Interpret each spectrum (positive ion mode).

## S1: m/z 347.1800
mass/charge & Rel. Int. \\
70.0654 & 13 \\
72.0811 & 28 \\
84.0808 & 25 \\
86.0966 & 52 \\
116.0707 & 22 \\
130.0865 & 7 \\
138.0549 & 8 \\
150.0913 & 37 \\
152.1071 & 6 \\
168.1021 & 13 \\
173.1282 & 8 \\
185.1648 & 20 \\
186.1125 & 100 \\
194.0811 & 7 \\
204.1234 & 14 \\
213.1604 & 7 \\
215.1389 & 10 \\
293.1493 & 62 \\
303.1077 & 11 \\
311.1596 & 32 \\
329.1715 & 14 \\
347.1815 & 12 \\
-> Likely formula C15H26N2O7 ([M+H]+, ion C15H27N2O7+). Likely class: Carboxylic acids and derivatives. (p = 0.75). It comes off at 31 s.

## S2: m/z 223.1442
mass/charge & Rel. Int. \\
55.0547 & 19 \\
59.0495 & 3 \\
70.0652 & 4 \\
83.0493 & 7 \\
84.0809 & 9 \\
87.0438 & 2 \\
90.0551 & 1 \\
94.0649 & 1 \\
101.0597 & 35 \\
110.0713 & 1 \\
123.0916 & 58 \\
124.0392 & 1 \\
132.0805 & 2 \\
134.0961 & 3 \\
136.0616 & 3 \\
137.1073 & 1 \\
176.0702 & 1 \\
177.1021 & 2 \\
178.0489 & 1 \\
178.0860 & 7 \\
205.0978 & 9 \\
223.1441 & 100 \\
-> Fragment formulas: 123.0916 C7H11N2+, 101.0597 C5H9O2+. Tentative composition C12H19N2O2+. (p = 0.64). It comes off at 32 s.

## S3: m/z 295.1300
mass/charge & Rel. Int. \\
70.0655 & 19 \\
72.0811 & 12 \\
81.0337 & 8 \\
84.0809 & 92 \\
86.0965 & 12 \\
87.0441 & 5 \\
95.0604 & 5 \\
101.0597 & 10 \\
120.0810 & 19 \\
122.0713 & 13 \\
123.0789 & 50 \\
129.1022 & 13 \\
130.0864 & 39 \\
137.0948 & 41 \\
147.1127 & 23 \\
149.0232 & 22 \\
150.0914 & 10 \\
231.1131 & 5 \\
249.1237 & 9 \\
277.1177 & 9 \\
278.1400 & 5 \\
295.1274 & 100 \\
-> Assigned ions: 149.0232 C8H5O3+, 147.1127 C6H15N2O2+, 130.0864 C6H12NO2+, 120.0810 C8H10N+, 84.0809 C5H10N+, 70.0655 C4H8N+. Likely formula C14H18N2O5 ([M+H]+, ion C14H19N2O5+). (p = 0.75). It comes off at 32 s.

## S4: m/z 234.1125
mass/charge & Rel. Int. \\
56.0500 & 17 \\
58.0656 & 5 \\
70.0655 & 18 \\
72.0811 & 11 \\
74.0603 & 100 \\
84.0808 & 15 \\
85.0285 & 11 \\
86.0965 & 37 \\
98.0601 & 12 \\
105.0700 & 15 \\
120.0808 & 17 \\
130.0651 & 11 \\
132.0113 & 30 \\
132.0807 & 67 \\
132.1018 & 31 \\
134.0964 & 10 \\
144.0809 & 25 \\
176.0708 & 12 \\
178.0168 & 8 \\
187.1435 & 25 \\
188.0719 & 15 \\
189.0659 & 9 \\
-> Fragments: 132.0807 C9H10N+, 74.0603 C3H8NO+. Tentative composition C13H16NO3+. (p = 0.52). It comes off at 32 s.

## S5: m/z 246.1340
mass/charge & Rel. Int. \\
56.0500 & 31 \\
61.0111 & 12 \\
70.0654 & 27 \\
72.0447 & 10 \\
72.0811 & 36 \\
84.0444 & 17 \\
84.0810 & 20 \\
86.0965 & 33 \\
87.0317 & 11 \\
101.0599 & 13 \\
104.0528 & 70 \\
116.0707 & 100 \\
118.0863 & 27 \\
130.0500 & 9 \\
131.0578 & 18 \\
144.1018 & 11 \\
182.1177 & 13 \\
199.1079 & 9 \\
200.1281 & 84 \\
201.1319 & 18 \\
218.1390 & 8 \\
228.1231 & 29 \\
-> Fragments: 228.1231 C11H18NO4+, 200.1281 C10H18NO3+, 116.0707 C5H10NO2+, 86.0965 C5H12N+, 72.0811 C4H10N+, 56.0500 C3H6N+. Likely formula C11H19NO5 ([M+H]+, ion C11H20NO5+). Likely class: Carboxylic acids and derivatives. (p = 0.87). It comes off at 33 s.

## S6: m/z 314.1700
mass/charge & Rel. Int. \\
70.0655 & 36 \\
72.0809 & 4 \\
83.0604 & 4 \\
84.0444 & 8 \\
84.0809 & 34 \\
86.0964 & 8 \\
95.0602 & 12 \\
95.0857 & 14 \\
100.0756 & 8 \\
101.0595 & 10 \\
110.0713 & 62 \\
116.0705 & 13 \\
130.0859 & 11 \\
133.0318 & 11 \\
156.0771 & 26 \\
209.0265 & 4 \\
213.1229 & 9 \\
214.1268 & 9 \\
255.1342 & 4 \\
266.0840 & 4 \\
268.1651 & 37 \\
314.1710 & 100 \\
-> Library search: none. Candidate ion formulas, none certain: C14H24N3O5+ 0.65. If right, neutral C14H23N3O5, [M+H]+. If C14H24N3O5+: fragments: 268.1651 C13H22N3O3+, 110.0713 C5H8N3+. Precursor loses CH2O2 to 268.1651. It comes off at 33 s.

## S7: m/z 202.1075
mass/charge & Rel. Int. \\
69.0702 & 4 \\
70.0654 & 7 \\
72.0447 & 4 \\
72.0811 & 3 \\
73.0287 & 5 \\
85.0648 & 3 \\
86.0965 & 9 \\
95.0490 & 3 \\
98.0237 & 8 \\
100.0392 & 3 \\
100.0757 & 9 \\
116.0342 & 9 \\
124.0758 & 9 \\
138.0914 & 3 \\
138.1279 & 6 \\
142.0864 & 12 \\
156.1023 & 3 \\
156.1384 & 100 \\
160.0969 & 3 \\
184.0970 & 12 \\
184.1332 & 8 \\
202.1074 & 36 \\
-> Assigned ions: 184.0970 C9H14NO3+, 142.0864 C7H12NO2+, 124.0758 C7H10NO+, 100.0757 C5H10NO+. Likely pantothenic acid, CC(C)(CO)C(O)C(=O)NCCC(=O)O (C9H17NO5, [M+H-H2O]+). Much of the strong signal is not assigned to this ion. It comes off at 33 s.

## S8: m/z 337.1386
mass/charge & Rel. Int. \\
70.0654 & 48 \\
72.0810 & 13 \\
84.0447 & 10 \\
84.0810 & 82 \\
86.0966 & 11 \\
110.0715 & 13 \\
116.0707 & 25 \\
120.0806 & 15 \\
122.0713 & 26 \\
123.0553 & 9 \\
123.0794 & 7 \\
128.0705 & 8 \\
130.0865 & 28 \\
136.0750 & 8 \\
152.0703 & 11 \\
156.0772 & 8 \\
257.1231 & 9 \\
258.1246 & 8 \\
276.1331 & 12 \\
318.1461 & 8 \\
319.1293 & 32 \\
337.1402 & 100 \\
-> Tentative composition C16H21N2O6+. This spectrum alone may not be enough to confirm it. (p = 0.62). It comes off at 34 s.

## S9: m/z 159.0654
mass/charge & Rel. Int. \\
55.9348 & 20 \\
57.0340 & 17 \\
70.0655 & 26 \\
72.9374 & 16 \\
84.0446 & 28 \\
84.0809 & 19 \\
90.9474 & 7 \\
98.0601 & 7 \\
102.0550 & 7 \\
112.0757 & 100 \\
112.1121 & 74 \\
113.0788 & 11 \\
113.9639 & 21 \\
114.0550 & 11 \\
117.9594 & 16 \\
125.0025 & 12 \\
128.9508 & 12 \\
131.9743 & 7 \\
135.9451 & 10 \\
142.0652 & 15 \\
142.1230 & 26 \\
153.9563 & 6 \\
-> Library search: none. Formula: undetermined. Small ions: 114.0550 C5H8NO2+, 102.0550 C4H8NO2+, 98.0601 C5H8NO+, 84.0446 C4H6NO+, 57.0340 C3H5O+. It comes off at 34 s.

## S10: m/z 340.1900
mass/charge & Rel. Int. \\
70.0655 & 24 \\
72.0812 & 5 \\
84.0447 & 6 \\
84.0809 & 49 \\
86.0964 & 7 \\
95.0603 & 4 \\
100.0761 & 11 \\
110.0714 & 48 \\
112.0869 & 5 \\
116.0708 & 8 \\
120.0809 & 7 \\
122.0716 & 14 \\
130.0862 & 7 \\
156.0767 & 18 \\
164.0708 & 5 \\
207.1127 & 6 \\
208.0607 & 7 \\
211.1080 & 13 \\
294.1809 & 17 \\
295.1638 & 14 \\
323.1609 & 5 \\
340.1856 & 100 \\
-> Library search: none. Candidate ion formulas, none certain: C13H30N3O5S+ 0.87. If right, neutral C13H29N3O5S, [M+H]+. If C13H30N3O5S+: main product ions: 110.0714 C5H8N3+, 84.0809 C5H10N+. It comes off at 34 s.

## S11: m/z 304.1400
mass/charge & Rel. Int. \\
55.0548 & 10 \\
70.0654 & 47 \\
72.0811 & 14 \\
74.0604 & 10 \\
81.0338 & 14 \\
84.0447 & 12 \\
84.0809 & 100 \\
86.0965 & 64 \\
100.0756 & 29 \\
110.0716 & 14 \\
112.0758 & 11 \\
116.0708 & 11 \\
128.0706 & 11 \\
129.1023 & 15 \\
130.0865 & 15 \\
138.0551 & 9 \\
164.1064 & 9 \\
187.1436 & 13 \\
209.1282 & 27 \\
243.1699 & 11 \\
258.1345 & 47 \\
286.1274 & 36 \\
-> Fragment formulas: 258.1345 C13H16N5O+, 86.0965 C5H12N+, 84.0809 C5H10N+, 70.0654 C4H8N+. Likely formula C14H17N5O3 ([M+H]+, ion C14H18N5O3+). (p = 0.76). It comes off at 35 s.

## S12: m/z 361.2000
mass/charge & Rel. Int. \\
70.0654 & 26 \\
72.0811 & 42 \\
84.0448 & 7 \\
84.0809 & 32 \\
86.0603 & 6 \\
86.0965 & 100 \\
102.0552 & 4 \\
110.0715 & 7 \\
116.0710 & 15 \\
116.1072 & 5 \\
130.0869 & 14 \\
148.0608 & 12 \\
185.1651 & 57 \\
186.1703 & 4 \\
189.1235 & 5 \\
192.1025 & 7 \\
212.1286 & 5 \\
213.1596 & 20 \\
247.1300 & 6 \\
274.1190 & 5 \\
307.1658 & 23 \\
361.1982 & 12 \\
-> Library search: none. Formula: undetermined. Small ions: 130.0869 C6H12NO2+, 116.0710 C5H10NO2+, 86.0965 C5H12N+, 86.0603 C4H8NO+, 84.0809 C5H10N+, 84.0448 C4H6NO+, 72.0811 C4H10N+, 70.0654 C4H8N+. It comes off at 35 s.

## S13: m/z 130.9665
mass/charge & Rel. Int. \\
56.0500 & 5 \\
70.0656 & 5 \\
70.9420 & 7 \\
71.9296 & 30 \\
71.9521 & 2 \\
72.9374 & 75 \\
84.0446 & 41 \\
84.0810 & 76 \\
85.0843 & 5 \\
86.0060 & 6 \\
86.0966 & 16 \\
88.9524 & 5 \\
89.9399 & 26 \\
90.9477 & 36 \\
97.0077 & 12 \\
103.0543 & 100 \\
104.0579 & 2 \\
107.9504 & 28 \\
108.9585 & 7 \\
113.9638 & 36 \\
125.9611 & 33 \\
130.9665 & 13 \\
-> Reads as iron adduct ion (FeC2H5NO2+). (p = 0.97). It comes off at 35 s.

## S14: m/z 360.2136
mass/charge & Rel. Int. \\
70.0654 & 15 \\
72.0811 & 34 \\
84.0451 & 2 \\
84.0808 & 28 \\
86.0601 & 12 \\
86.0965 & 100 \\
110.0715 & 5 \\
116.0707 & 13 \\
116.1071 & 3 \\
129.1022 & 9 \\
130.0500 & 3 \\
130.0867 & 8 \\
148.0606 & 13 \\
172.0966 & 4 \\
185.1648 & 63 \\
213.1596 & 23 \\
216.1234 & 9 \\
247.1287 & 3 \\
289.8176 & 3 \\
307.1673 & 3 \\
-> Assigned ions: 213.1596 C11H21N2O2+, 185.1648 C10H21N2O+, 86.0965 C5H12N+, 84.0808 C5H10N+, 72.0811 C4H10N+, 70.0654 C4H8N+. [M+H]+ of C16H29N3O6; a weak lead is Leu-Val-Glu, CC(C)CC(N)C(=O)NC(C(=O)NC(CCC(=O)O)C(=O)O)C(C)C or something close to it. Likely class: Polypeptides. (p = 0.51). It comes off at 36 s.
Candidates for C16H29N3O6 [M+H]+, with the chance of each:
- Val-Ile-Glu, CCC(C)C(NC(=O)C(N)C(C)C)C(=O)NC(CCC(=O)O)C(=O)O (0.06)
- Leu-Val-Glu, CC(C)CC(N)C(=O)NC(C(=O)NC(CCC(=O)O)C(=O)O)C(C)C (0.04)
- Ile-Val-Glu, CCC(C)C(N)C(=O)NC(C(=O)NC(CCC(=O)O)C(=O)O)C(C)C (0.04)
- none of these (0.86)

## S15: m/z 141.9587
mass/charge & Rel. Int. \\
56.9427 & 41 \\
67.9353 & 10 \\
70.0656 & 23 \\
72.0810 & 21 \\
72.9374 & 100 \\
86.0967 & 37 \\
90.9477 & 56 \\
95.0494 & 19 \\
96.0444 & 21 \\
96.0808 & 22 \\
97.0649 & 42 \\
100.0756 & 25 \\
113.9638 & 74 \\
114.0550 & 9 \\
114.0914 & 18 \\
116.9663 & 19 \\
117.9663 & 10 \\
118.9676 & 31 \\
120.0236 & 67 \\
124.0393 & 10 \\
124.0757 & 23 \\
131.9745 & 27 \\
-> Reads as iron adduct ion (FeC3H4NO2+). (p = 0.97). It comes off at 36 s.

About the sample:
Sample origin: Mus musculus
MS platform: Q Exactive
Study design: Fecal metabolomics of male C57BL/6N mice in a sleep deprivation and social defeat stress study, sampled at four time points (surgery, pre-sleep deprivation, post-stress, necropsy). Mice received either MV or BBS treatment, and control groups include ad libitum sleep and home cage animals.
Treatment: MV
Latitude and longitude as deposited: 42.06 N, 87.67 W
Strain: C57BL/6N
Method: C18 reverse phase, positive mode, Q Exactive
Sleep: sleep deprivation
Material: stool
Extract: methanol-water (1:1)
Time: necropsy
Study: ONR Primary - Stool
